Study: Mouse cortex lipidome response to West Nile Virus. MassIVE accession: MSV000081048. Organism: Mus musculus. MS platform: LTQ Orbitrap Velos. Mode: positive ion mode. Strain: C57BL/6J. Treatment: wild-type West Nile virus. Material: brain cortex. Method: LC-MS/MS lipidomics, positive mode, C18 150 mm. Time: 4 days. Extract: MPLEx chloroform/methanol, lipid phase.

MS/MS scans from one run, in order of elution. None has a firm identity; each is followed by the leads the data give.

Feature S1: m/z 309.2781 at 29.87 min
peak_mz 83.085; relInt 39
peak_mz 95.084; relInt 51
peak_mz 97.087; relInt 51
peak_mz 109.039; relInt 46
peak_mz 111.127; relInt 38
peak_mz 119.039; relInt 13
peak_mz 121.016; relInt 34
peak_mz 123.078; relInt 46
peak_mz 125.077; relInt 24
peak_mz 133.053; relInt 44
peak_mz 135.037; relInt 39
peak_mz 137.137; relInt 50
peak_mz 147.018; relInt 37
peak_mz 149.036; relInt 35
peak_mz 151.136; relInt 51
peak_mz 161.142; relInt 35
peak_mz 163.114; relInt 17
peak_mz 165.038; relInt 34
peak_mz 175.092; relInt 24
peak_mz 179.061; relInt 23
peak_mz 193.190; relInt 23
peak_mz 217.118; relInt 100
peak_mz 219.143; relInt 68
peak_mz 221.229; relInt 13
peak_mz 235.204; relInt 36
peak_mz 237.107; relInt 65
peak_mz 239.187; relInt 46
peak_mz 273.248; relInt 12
Best ion formula, uncertain: C20H37O2+. Some main peaks are unassigned, so the spectrum may be mixed.

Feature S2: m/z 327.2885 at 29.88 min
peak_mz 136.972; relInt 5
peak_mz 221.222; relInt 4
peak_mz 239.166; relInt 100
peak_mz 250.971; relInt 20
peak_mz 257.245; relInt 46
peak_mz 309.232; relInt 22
Best ion formula, uncertain: C20H39O3+. This scan alone may not settle the call. Some main peaks are unassigned, so the spectrum may be mixed.

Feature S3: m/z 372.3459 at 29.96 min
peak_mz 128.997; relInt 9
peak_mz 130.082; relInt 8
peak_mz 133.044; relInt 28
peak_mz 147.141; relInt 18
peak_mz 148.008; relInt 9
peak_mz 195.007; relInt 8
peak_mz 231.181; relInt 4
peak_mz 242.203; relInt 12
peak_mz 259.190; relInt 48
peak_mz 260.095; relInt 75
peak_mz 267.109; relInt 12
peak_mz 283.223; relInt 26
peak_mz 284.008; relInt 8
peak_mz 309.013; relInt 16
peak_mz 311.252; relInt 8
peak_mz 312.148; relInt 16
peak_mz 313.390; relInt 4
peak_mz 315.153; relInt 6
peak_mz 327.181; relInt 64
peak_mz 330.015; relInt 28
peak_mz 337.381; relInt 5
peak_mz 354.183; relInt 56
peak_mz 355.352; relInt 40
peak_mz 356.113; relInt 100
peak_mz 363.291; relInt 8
Best ion formula, uncertain: C22H46NO3+. Some main peaks are unassigned, so the spectrum may be mixed.
